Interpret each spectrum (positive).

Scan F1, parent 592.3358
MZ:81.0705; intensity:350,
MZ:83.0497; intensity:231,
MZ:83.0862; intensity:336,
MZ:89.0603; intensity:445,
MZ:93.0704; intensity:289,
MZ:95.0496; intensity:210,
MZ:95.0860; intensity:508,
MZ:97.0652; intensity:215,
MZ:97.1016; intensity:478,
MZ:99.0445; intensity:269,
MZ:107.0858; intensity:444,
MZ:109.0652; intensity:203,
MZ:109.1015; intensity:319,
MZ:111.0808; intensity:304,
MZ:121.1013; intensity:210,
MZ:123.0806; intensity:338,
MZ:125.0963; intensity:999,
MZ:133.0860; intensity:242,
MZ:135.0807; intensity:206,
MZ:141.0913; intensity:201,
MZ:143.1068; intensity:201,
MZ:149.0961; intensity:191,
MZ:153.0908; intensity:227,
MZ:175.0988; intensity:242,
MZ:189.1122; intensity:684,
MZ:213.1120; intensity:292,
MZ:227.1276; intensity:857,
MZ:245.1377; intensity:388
Ion formula C28H50NO12+; adduct and structure open. Likely class: Glycerolipids. A better scan would help confirm this. Estimated probability 0.94. Eluted at 4.4 min.
Peak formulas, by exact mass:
  81.0705 C6H9+
  83.0497 C5H7O+
  83.0862 C6H11+
  89.0603 C4H9O2+
  93.0704 C7H9+
  95.0496 C6H7O+
  95.0860 C7H11+
  97.0652 C6H9O+
  97.1016 C7H13+
  99.0445 C5H7O2+
  107.0858 C8H11+
  109.0652 C7H9O+
  109.1015 C8H13+
  111.0808 C7H11O+
  121.1013 C9H13+
  123.0806 C8H11O+
  125.0963 C8H13O+
  135.0807 C9H11O+
  141.0913 C8H13O2+
  143.1068 C8H15O2+
  149.0961 C10H13O+
  153.0908 C9H13O2+
  175.0988 C11H13NO+•
  189.1122 C9H17O4+
  213.1120 C11H17O4+
  227.1276 C12H19O4+
  245.1377 C12H21O5+

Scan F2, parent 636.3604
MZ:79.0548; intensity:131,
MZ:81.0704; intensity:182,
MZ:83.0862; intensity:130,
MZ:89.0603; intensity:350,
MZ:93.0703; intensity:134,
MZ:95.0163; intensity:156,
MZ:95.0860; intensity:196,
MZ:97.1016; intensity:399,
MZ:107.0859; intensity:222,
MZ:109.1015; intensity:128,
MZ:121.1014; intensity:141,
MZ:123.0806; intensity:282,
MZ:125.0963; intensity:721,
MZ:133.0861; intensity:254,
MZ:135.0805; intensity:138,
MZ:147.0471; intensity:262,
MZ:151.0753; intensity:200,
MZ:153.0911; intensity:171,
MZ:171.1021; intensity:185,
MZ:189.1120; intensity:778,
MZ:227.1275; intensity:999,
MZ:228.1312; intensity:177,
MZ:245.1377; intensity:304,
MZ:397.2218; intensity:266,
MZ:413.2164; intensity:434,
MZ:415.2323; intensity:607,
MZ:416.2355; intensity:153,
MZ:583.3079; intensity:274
C30H54NO13+; most likely C30H50O13 as [M+NH4]+. No structure assigned. Estimated probability 0.85. Eluted at 4.4 min.
Peak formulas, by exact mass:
  79.0548 C6H7+
  81.0704 C6H9+
  83.0862 C6H11+
  89.0603 C4H9O2+
  93.0703 C7H9+
  95.0860 C7H11+
  97.1016 C7H13+
  107.0859 C8H11+
  109.1015 C8H13+
  121.1014 C9H13+
  123.0806 C8H11O+
  125.0963 C8H13O+
  135.0805 C9H11O+
  151.0753 C9H11O2+
  153.0911 C9H13O2+
  171.1021 C9H15O3+
  189.1120 C9H17O4+
  227.1275 C12H19O4+
  245.1377 C12H21O5+
  397.2218 C21H33O7+
  413.2164 C21H33O8+
  415.2323 C21H35O8+

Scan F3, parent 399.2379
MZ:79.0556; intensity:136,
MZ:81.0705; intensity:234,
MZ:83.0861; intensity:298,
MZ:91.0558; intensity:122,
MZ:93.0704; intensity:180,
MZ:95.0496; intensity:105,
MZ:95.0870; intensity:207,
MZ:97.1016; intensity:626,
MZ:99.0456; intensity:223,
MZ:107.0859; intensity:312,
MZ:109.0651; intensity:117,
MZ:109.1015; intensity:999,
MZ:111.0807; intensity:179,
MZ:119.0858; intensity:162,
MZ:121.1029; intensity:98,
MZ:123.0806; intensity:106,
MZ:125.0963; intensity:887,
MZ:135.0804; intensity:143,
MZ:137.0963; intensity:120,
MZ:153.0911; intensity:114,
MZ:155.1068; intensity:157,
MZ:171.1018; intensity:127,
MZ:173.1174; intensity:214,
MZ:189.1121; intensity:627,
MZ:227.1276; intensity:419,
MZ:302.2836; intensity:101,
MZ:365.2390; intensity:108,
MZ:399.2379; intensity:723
C21H35O7+; most likely C21H34O7 as [M+H]+. No structure assigned. Estimated probability 0.72. Eluted at 4.2 min.
Peak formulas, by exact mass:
  81.0705 C6H9+
  83.0861 C6H11+
  93.0704 C7H9+
  95.0496 C6H7O+
  97.1016 C7H13+
  107.0859 C8H11+
  109.0651 C7H9O+
  109.1015 C8H13+
  111.0807 C7H11O+
  119.0858 C9H11+
  123.0806 C8H11O+
  125.0963 C8H13O+
  135.0804 C9H11O+
  137.0963 C9H13O+
  153.0911 C9H13O2+
  155.1068 C9H15O2+
  171.1018 C9H15O3+
  173.1174 C9H17O3+
  189.1121 C9H17O4+
  227.1276 C12H19O4+
  399.2379 precursor

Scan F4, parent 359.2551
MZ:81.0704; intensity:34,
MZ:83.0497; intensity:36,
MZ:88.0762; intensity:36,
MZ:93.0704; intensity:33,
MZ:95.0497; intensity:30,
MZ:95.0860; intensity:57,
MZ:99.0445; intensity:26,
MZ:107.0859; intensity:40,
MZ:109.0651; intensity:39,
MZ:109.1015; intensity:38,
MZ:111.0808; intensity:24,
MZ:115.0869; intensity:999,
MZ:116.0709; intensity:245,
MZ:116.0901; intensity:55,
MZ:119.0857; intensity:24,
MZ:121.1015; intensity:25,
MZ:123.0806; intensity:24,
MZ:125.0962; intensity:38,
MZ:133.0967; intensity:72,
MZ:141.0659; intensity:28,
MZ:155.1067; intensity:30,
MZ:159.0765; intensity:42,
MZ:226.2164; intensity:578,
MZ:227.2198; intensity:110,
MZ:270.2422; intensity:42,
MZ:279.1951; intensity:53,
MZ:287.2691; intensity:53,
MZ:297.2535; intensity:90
Low-mass fragments fit 116.0709 C5H10NO2+, 115.0869 C5H11N2O+, 95.0860 C7H11+. Tentative formulas, best first: C18H35N2O5+ 0.12. Eluted at 4.4 min.

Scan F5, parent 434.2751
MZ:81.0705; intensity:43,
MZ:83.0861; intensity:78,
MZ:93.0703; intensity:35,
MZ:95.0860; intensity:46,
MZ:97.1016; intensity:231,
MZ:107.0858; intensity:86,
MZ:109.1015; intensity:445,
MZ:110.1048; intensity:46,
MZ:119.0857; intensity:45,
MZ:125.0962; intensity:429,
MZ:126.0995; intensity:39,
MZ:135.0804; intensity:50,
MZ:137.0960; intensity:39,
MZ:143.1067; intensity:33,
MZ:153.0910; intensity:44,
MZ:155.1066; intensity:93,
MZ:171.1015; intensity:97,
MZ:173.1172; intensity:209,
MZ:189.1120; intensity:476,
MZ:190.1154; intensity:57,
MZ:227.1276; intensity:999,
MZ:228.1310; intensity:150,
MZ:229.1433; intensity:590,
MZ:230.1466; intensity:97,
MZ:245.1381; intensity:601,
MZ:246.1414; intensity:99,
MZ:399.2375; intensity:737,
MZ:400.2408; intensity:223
C21H40NO8+; most likely C21H36O8 as [M+NH4]+. No structure assigned. Estimated probability 0.99. Eluted at 4.4 min.
Peak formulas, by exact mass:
  81.0705 C6H9+
  83.0861 C6H11+
  95.0860 C7H11+
  97.1016 C7H13+
  107.0858 C8H11+
  109.1015 C8H13+
  119.0857 C9H11+
  125.0962 C8H13O+
  135.0804 C9H11O+
  153.0910 C9H13O2+
  155.1066 C9H15O2+
  171.1015 C9H15O3+
  173.1172 C9H17O3+
  189.1120 C9H17O4+
  227.1276 C12H19O4+
  229.1433 C12H21O4+
  245.1381 C12H21O5+
  399.2375 C21H35O7+

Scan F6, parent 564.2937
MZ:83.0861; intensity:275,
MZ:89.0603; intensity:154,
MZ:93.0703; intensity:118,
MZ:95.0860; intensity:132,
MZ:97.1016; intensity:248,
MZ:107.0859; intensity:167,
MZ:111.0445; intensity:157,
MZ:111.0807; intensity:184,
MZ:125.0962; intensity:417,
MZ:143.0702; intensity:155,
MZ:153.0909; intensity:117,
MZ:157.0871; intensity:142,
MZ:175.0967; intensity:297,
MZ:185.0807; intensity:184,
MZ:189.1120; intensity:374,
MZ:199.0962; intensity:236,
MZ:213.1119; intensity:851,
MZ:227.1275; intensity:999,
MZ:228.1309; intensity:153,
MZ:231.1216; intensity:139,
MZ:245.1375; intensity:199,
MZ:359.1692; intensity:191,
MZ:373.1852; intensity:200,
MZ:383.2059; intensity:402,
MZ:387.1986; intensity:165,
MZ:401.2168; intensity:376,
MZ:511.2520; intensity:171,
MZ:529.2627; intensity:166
Low-mass fragments fit 125.0962 C8H13O+, 111.0807 C7H11O+, 111.0445 C6H7O2+, 107.0859 C8H11+, 97.1016 C7H13+, 95.0860 C7H11+, 93.0703 C7H9+, 89.0603 C4H9O2+, 83.0861 C6H11+. Possible markers: 89.0603 (polyethylene glycol unit). Eluted at 4.3 min.

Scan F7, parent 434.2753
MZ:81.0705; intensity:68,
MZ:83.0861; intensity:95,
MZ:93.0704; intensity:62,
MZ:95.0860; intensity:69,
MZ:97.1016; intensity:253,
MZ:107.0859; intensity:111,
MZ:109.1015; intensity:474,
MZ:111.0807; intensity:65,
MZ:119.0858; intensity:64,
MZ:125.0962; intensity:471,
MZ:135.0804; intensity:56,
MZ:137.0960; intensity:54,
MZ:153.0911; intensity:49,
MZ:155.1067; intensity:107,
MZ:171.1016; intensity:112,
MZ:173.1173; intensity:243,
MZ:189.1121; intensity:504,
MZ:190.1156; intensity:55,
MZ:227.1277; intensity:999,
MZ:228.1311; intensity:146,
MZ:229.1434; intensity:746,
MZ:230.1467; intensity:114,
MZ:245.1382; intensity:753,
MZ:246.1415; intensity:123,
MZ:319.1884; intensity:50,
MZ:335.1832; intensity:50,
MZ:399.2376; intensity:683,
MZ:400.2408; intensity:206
C21H40NO8+; most likely C21H36O8 as [M+NH4]+. No structure assigned. Estimated probability 0.99. Eluted at 4.3 min.
Peak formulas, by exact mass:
  81.0705 C6H9+
  83.0861 C6H11+
  93.0704 C7H9+
  95.0860 C7H11+
  97.1016 C7H13+
  107.0859 C8H11+
  109.1015 C8H13+
  111.0807 C7H11O+
  119.0858 C9H11+
  125.0962 C8H13O+
  135.0804 C9H11O+
  137.0960 C9H13O+
  153.0911 C9H13O2+
  155.1067 C9H15O2+
  171.1016 C9H15O3+
  173.1173 C9H17O3+
  189.1121 C9H17O4+
  227.1277 C12H19O4+
  229.1434 C12H21O4+
  245.1382 C12H21O5+
  399.2376 C21H35O7+

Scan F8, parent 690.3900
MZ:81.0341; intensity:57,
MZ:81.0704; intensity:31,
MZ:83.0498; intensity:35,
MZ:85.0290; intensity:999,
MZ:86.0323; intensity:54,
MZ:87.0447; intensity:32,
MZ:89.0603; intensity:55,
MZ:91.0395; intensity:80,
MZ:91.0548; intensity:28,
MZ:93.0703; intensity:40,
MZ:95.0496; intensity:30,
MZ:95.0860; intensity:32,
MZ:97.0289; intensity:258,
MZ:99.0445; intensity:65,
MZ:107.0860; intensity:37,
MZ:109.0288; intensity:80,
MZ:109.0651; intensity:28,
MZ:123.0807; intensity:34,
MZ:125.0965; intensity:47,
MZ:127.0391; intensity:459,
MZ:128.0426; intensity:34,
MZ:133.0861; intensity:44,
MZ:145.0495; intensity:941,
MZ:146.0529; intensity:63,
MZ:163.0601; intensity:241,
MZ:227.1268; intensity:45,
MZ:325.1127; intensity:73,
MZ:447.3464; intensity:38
Tentatively CCCCCCCCCCCCOC1OC(CO)C(OC2OC(CO)C(OC3OC(CO)C(O)C(O)C3O)C(O)C2O)C(O)C1O or a related isomer (C30H56O16, [M+NH4]+). Estimated probability 0.52. Eluted at 4.2 min.
Structure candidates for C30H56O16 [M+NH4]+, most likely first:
  CCCCCCCCCCCCOC1OC(CO)C(OC2OC(CO)C(OC3OC(CO)C(O)C(O)C3O)C(O)C2O)C(O)C1O (0.20)
  CCCCCCCCCCCCOC1OC(CO)C(O)C(OC2OC(CO)C(O)C(OC3OC(CO)C(O)C(O)C3O)C2O)C1O (0.06)
  none of these (0.74)
Peak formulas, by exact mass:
  81.0341 C5H5O+
  85.0290 C4H5O2+
  89.0603 C4H9O2+
  91.0395 C3H7O3+
  93.0703 C7H9+
  97.0289 C5H5O2+
  99.0445 C5H7O2+
  109.0288 C6H5O2+
  125.0965 C8H13O+
  127.0391 C6H7O3+
  145.0495 C6H9O4+
  163.0601 C6H11O5+
  325.1127 C12H21O10+

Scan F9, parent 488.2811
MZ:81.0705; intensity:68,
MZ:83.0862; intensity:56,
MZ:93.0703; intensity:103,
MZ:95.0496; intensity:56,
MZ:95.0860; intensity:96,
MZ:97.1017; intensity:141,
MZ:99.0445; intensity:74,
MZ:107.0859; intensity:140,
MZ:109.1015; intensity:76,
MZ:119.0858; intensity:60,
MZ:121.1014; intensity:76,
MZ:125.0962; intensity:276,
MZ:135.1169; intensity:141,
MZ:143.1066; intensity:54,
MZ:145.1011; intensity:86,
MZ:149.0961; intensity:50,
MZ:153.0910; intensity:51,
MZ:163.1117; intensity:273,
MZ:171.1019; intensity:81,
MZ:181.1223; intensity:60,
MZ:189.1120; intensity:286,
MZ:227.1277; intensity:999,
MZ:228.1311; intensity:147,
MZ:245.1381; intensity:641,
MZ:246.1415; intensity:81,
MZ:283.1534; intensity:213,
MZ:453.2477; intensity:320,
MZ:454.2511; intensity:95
Low-mass fragments fit 171.1019 C9H15O3+, 145.1011 C11H13+, 135.1169 C10H15+, 125.0962 C8H13O+, 121.1014 C9H13+, 119.0858 C9H11+, 109.1015 C8H13+, 107.0859 C8H11+, 99.0445 C5H7O2+, 97.1017 C7H13+, 95.0860 C7H11+, 95.0496 C6H7O+, 93.0703 C7H9+, 83.0862 C6H11+, 81.0705 C6H9+. Eluted at 4.4 min.

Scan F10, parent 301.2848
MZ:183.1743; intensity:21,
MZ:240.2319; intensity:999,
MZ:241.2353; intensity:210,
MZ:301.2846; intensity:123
Likely lauramidopropyl dimethylamine oxide, CCCCCCCCCCCC(=O)NCCC[N+](C)(C)[O-] or a close isomer (C17H36N2O2, [M+H]+). Likely class: Fatty Acyls. Estimated probability 0.76. Eluted at 4.4 min.
Structure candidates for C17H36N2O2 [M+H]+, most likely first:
  lauramidopropyl dimethylamine oxide, CCCCCCCCCCCC(=O)NCCC[N+](C)(C)[O-] (0.76)
  none of these (0.24)
Peak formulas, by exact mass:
  240.2319 C15H30NO+
  301.2846 precursor

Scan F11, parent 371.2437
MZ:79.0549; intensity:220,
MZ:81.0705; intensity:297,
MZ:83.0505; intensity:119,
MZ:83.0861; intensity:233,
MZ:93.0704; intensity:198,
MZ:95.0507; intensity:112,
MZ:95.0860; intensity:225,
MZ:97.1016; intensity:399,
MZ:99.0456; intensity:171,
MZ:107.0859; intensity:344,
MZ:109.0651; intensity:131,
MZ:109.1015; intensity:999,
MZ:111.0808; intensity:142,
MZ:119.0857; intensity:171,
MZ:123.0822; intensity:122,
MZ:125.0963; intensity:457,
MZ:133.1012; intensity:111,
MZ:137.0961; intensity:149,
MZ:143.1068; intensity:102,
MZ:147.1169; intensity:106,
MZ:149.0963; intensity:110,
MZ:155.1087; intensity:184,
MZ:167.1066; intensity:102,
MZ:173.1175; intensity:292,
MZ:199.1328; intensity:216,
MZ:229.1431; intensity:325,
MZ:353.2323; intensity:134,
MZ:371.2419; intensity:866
Tentative formulas, best first: C20H35O6+ 0.84. The first would be C20H34O6 as [M+H]+. Under C20H35O6+: fragment formulas: 353.2323 C20H33O5+, 229.1431 C12H21O4+, 199.1328 C11H19O3+, 173.1175 C9H17O3+, 167.1066 C10H15O2+, 149.0963 C10H13O+, 147.1169 C11H15+, 143.1068 C8H15O2+, 137.0961 C9H13O+, 125.0963 C8H13O+, 119.0857 C9H11+, 111.0808 C7H11O+, 109.1015 C8H13+, 109.0651 C7H9O+, 107.0859 C8H11+, 97.1016 C7H13+, 95.0860 C7H11+, 93.0704 C7H9+, 83.0861 C6H11+, 81.0705 C6H9+, 79.0549 C6H7+. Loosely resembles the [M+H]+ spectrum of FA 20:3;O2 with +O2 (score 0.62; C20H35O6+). Eluted at 4.2 min.

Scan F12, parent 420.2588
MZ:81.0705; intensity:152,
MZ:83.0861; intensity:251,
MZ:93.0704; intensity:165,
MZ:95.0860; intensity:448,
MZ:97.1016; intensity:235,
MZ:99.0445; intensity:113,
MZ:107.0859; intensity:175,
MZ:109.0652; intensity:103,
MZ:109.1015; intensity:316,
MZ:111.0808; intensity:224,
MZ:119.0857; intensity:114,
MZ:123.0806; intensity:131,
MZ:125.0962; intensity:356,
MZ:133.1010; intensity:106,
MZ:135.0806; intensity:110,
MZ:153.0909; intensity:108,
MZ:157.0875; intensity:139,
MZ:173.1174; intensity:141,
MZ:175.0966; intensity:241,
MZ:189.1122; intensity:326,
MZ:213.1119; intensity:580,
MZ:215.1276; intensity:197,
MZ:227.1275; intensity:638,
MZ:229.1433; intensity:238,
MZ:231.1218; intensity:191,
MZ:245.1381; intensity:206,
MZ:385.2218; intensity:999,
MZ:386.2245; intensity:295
Ion formula probably C20H38NO8+. Eluted at 4.2 min.
Peak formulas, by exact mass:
  81.0705 C6H9+
  83.0861 C6H11+
  93.0704 C7H9+
  95.0860 C7H11+
  97.1016 C7H13+
  99.0445 C5H7O2+
  107.0859 C8H11+
  109.0652 C7H9O+
  109.1015 C8H13+
  111.0808 C7H11O+
  119.0857 C9H11+
  123.0806 C8H11O+
  125.0962 C8H13O+
  135.0806 C9H11O+
  153.0909 C9H13O2+
  173.1174 C9H17O3+
  175.0966 C8H15O4+
  189.1122 C9H17O4+
  213.1119 C11H17O4+
  215.1276 C11H19O4+
  227.1275 C12H19O4+
  229.1433 C12H21O4+
  245.1381 C12H21O5+
  385.2218 C20H33O7+

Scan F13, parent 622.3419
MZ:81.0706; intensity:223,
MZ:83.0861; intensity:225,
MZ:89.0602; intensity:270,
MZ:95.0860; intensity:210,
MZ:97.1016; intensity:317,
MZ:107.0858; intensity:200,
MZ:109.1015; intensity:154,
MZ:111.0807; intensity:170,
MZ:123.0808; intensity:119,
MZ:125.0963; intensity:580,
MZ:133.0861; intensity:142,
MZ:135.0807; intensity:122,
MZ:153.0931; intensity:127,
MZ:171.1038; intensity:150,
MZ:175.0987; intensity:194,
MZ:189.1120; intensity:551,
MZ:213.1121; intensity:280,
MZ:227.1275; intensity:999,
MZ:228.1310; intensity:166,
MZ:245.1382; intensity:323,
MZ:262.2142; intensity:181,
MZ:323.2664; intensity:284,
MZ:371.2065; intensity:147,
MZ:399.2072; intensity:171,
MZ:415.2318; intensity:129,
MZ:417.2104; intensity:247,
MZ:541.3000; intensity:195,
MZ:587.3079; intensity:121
Neutral losses: H2O + NH3 to 587.3079. Low-mass fragments fit 135.0807 C9H11O+, 125.0963 C8H13O+, 123.0808 C8H11O+, 111.0807 C7H11O+, 109.1015 C8H13+, 107.0858 C8H11+, 97.1016 C7H13+, 95.0860 C7H11+, 89.0602 C4H9O2+, 83.0861 C6H11+, 81.0706 C6H9+. Possible markers: 89.0602 (polyethylene glycol unit). Eluted at 4.4 min.

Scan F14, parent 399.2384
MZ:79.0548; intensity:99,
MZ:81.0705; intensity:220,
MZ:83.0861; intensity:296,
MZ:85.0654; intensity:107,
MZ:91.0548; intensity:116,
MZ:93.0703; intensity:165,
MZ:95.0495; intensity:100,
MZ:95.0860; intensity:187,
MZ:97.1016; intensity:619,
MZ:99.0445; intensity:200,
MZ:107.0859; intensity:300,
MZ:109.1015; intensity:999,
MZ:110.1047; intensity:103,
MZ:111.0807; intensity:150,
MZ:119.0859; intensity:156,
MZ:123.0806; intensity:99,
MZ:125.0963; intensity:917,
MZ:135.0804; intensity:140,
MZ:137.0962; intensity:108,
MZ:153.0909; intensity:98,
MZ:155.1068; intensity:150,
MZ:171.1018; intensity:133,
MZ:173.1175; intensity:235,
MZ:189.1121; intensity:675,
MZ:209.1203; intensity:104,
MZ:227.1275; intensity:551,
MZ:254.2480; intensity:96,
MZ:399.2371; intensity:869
C21H35O7+; most likely C21H34O7 as [M+H]+. No structure assigned. Estimated probability 0.72. Eluted at 4.4 min.
Peak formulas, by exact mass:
  79.0548 C6H7+
  81.0705 C6H9+
  83.0861 C6H11+
  85.0654 C5H9O+
  91.0548 C7H7+
  93.0703 C7H9+
  95.0495 C6H7O+
  95.0860 C7H11+
  97.1016 C7H13+
  99.0445 C5H7O2+
  107.0859 C8H11+
  109.1015 C8H13+
  111.0807 C7H11O+
  119.0859 C9H11+
  123.0806 C8H11O+
  125.0963 C8H13O+
  135.0804 C9H11O+
  137.0962 C9H13O+
  153.0909 C9H13O2+
  155.1068 C9H15O2+
  171.1018 C9H15O3+
  173.1175 C9H17O3+
  189.1121 C9H17O4+
  227.1275 C12H19O4+
  399.2371 precursor

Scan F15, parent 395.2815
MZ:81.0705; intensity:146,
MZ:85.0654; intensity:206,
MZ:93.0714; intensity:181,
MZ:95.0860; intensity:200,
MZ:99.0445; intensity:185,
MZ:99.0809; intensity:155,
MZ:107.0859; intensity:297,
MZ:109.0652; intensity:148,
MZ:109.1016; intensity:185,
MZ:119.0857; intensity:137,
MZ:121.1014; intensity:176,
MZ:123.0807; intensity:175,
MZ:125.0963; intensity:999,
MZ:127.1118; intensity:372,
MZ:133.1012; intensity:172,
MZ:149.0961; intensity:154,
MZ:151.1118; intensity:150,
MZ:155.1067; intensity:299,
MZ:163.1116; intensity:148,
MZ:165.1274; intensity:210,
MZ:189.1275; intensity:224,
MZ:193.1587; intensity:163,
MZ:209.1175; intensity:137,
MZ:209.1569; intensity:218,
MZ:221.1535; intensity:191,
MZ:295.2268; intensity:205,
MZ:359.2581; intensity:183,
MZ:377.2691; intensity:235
Low-mass fragments fit 127.1118 C8H15O+, 125.0963 C8H13O+, 123.0807 C8H11O+, 121.1014 C9H13+, 119.0857 C9H11+, 109.1016 C8H13+, 109.0652 C7H9O+, 107.0859 C8H11+, 99.0809 C6H11O+, 99.0445 C5H7O2+, 95.0860 C7H11+, 85.0654 C5H9O+, 81.0705 C6H9+. Tentative formulas, best first: C20H43O5S+ 0.08. Eluted at 4.2 min.

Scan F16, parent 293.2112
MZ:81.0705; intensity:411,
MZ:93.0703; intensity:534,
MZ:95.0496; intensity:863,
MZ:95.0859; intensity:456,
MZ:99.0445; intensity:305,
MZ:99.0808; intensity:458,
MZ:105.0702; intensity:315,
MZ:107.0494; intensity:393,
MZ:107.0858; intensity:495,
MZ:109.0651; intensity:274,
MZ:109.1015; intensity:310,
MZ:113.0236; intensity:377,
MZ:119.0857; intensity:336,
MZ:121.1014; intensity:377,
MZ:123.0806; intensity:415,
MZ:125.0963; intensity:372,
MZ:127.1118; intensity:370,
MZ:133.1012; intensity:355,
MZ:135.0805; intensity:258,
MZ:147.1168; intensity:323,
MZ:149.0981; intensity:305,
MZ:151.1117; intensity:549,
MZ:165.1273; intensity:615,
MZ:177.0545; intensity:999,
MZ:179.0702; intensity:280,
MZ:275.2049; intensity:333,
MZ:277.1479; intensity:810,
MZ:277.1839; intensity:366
Low-mass fragments fit 147.1168 C11H15+, 125.0963 C8H13O+, 123.0806 C8H11O+, 121.1014 C9H13+, 119.0857 C9H11+, 113.0236 C5H5O3+, 109.1015 C8H13+, 109.0651 C7H9O+, 107.0858 C8H11+, 107.0494 C7H7O+, 105.0702 C8H9+, 99.0808 C6H11O+, 99.0445 C5H7O2+, 95.0859 C7H11+, 95.0496 C6H7O+, 93.0703 C7H9+, 81.0705 C6H9+. Eluted at 4.2 min.

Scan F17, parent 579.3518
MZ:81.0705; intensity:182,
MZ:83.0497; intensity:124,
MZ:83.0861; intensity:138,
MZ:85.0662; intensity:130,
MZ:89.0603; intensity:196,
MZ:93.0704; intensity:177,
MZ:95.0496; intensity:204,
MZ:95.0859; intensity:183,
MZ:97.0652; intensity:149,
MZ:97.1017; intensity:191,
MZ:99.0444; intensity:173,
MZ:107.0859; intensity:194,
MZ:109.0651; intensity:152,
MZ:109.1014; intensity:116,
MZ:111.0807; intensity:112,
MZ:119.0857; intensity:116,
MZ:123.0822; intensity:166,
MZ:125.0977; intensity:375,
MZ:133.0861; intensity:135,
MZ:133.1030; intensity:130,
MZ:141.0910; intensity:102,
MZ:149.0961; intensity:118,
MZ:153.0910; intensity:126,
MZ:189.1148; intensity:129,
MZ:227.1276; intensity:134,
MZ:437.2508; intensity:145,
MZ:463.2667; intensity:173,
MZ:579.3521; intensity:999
Ion formula probably C30H52NaO9+. This ion alone may not settle the call. Estimated probability 0.68. Eluted at 4.3 min.
Peak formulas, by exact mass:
  81.0705 C6H9+
  83.0497 C5H7O+
  83.0861 C6H11+
  89.0603 C4H9O2+
  93.0704 C7H9+
  95.0496 C6H7O+
  95.0859 C7H11+
  97.0652 C6H9O+
  97.1017 C7H13+
  99.0444 C5H7O2+
  107.0859 C8H11+
  109.0651 C7H9O+
  109.1014 C8H13+
  111.0807 C7H11O+
  119.0857 C9H11+
  141.0910 C8H13O2+
  149.0961 C10H13O+
  153.0910 C9H13O2+
  227.1276 C12H19O4+
  437.2508 C22H38NaO7+
  463.2667 C24H40NaO7+
  579.3521 precursor

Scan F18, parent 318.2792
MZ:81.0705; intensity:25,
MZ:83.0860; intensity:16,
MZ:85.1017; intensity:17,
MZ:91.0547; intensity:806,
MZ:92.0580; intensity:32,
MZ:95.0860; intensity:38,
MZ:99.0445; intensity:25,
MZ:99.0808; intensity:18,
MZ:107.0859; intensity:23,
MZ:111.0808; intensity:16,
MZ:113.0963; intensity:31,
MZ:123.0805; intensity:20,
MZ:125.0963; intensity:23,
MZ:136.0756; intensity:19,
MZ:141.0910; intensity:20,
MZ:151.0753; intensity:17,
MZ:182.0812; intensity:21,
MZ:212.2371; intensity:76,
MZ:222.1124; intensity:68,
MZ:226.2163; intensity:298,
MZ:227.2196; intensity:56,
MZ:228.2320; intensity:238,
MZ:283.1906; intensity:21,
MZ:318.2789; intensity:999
C21H36NO+; most likely C21H36NO as [M]+. No structure assigned. Likely class: Benzene and substituted derivatives. Estimated probability 0.90. Eluted at 4.2 min.
Structure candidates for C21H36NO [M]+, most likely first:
  CC(=O)CCCCCCCCCC[N+](C)(C)Cc1ccccc1 (in silico) (0.20)
  benzyl-dodecanoyl-dimethylazanium, CCCCCCCCCCCC(=O)[N+](C)(C)Cc1ccccc1 (0.03)
  none of these (0.77)
Peak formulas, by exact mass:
  91.0547 C7H7+
  95.0860 C7H11+
  212.2371 C14H30N+
  226.2163 C14H28NO+
  228.2320 C14H30NO+
  318.2789 precursor

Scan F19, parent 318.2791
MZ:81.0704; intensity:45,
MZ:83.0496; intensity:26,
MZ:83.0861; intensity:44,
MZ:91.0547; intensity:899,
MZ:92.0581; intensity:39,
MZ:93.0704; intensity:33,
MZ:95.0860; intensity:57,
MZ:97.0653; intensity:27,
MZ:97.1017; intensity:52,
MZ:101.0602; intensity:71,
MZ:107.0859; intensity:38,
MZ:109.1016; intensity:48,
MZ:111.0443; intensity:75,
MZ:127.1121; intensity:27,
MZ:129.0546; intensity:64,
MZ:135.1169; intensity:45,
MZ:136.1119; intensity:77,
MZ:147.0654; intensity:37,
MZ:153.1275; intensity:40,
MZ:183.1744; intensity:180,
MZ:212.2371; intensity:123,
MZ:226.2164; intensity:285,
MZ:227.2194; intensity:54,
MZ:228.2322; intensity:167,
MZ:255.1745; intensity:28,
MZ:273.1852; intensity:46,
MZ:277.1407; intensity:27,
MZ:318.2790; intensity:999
C21H36NO+; most likely C21H36NO as [M]+. No structure assigned. Estimated probability 0.84. Eluted at 4.3 min.
Peak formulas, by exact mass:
  81.0704 C6H9+
  83.0861 C6H11+
  91.0547 C7H7+
  95.0860 C7H11+
  97.1017 C7H13+
  107.0859 C8H11+
  109.1016 C8H13+
  135.1169 C10H15+
  136.1119 C9H14N+
  153.1275 C10H17O+
  183.1744 C12H23O+
  212.2371 C14H30N+
  226.2164 C14H28NO+
  228.2322 C14H30NO+
  318.2790 precursor

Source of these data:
Source given for the study: environmental samples
MS platform: Q-Exactive
Preparation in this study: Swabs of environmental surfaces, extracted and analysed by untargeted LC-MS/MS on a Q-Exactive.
This injection: material: environmental swab; setting: human habitat
Project: MS Human Habitat Group 2
